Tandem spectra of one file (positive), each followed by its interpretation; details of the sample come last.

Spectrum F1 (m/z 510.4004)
89.0598 9 C4H9O2+
93.0698 5 C7H9+
95.0495 4
95.0856 12 C7H11+
97.1015 4
105.0698 4
107.0857 5 C8H11+
109.1014 25 C8H13+
111.0815 4
119.0857 3
121.1013 4 C9H13+
123.0805 4 C8H11O+
123.1172 4
133.0860 5 C6H13O3+
133.1011 5 C10H13+
135.1172 5 C10H15+
137.0595 3
145.1012 4 C11H13+
159.1172 4
177.1275 5 C12H17O+
193.1590 4
229.1239 4
255.2324 100 C16H31O2+
283.1739 3
289.1216 10
357.2131 4
371.1983 4
457.2717 4
Annotation: Tentatively CCCCCCCCCCCCCC(=O)OCCOCCOCCOCCOCCOCCO or a related isomer (C26H52O8, [M+NH4]+). Elutes at 11.1 min.
Structure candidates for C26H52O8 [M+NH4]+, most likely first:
  0.23 CCCCCCCCCCCCCC(=O)OCCOCCOCCOCCOCCOCCO
  0.77 other

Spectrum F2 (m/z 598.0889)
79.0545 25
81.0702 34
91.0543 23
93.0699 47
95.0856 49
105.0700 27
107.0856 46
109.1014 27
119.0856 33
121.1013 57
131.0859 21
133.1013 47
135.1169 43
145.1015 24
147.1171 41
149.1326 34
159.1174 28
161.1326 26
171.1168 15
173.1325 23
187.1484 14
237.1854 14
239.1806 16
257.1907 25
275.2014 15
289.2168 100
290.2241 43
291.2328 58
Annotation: Small ions: 173.1325 C13H17+, 171.1168 C13H15+, 161.1326 C12H17+, 159.1174 C12H15+, 149.1326 C11H17+, 147.1171 C11H15+, 145.1015 C11H13+, 135.1169 C10H15+, 133.1013 C10H13+, 131.0859 C10H11+, 121.1013 C9H13+, 119.0856 C9H11+, 109.1014 C8H13+, 107.0856 C8H11+, 105.0700 C8H9+, 95.0856 C7H11+, 93.0699 C7H9+, 91.0543 C7H7+, 81.0702 C6H9+, 79.0545 C6H7+. Often a marker: 91.0543 (benzyl or tropylium); isomers are possible. Elutes at 10.6 min.

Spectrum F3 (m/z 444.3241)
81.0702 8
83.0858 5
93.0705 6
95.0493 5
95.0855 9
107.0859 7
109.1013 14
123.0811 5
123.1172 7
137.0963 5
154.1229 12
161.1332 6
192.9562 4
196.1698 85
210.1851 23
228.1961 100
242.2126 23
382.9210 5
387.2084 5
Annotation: Small ions: 161.1332 C12H17+, 154.1229 C9H16NO+, 137.0963 C9H13O+, 123.1172 C9H15+, 109.1013 C8H13+, 107.0859 C8H11+, 95.0855 C7H11+, 93.0705 C7H9+, 83.0858 C6H11+, 81.0702 C6H9+. Formula candidates: C24H47NO4P+ 0.45. Elutes at 11.3 min.

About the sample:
Source given for the study: environmental samples
MS platform: Q Exactive
Method: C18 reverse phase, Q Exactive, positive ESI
Extract: solid phase extraction (PPL), methanol
Material: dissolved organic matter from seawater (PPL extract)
Dataset: Lab ETNP 2017 and 2018
